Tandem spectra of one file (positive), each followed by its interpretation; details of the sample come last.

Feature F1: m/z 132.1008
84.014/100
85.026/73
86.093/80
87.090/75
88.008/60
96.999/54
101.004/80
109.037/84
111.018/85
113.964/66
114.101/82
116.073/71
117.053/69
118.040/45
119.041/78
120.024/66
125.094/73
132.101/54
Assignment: Ion formula probably C6H14NO2+. This scan alone may not settle the call. Some main peaks are unassigned, so the spectrum may be mixed. Retention 92 s.

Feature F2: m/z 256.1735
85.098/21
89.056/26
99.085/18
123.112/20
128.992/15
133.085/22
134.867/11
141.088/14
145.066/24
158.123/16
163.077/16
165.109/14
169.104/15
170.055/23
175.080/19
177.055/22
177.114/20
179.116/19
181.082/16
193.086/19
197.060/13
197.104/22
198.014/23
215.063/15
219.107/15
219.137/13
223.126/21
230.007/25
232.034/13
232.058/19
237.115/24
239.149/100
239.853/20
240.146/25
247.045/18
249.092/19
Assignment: Mass differences fit NH3 to 239.149. Ion formula probably C10H26NO6+. This ion alone may not settle the call. Some main peaks are unassigned, so the spectrum may be mixed. Retention 117 s.

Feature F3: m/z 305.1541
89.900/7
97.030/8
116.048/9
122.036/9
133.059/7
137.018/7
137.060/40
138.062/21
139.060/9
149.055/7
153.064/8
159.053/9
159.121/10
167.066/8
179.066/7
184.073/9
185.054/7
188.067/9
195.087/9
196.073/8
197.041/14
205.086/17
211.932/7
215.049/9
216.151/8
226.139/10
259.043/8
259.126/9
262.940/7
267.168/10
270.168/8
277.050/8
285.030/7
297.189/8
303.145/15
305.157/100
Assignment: Ion formula probably C12H26NaO7+. This ion alone may not settle the call. Retention 136 s.

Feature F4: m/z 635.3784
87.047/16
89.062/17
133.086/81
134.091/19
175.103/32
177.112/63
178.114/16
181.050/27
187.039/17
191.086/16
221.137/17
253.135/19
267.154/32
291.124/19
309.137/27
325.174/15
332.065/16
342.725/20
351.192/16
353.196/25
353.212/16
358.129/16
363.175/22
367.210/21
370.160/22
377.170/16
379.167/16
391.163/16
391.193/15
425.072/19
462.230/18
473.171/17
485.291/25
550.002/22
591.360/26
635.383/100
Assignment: The ion is C28H59O15+. This scan alone may not settle the call. Some main peaks are unassigned, so the spectrum may be mixed. Retention 181 s.

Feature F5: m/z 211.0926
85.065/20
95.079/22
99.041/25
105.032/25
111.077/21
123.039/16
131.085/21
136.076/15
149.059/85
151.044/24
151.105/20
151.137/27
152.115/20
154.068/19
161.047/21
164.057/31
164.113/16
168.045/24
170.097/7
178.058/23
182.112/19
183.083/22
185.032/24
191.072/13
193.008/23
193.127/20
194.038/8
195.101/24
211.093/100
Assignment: Ion formula probably C9H16NaO4+. This ion alone may not settle the call. Some main peaks are unassigned, so the spectrum may be mixed. Retention 198 s.

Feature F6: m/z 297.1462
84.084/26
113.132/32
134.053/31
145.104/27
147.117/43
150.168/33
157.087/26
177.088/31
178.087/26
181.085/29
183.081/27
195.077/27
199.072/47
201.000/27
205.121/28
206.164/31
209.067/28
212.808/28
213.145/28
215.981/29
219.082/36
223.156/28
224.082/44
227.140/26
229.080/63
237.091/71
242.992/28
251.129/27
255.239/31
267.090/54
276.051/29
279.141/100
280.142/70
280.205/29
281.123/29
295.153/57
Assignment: Ion formula probably C19H21O3+. This scan alone may not settle the call. Some main peaks are unassigned, so the spectrum may be mixed. Retention 203 s.

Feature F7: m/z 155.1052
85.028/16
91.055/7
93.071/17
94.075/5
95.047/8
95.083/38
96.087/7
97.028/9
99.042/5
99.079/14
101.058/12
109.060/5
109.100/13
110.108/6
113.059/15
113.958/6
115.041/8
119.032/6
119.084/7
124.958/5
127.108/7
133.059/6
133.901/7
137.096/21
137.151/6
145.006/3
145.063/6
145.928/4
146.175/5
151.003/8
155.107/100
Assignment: Mass differences fit H2O to 137.096, 2 H2O to 119.084, C3H6 to 113.059, CH2O2 to 109.100. Ion formula probably C9H15O2+. Confidence 0.86. Retention 230 s.
Candidates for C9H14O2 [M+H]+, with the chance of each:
- 5-pentyl-3H-furan-2-one, CCCCCC1=CCC(=O)O1 0.07
- Octahydrocoumarin, trans-(-)-, O=C1CCC2CCCCC2O1 0.06
- not listed 0.87

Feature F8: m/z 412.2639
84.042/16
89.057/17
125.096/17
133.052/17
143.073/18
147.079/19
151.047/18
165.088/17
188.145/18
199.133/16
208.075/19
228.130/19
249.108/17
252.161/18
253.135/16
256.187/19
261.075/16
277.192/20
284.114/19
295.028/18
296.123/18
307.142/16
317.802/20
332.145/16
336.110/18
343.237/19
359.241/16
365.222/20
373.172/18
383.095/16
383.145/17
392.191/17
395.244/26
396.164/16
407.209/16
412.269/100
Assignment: The ion is C20H39NNaO6+. This ion alone may not settle the call. Retention 233 s.

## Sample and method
Source: Homo sapiens
Mass spectrometer: maXis
Run details: extract: ethanol-water (1:1); material: hand skin swab; method: maXis Impact, ESI positive; time: 4 months after first collection (Time2)
Data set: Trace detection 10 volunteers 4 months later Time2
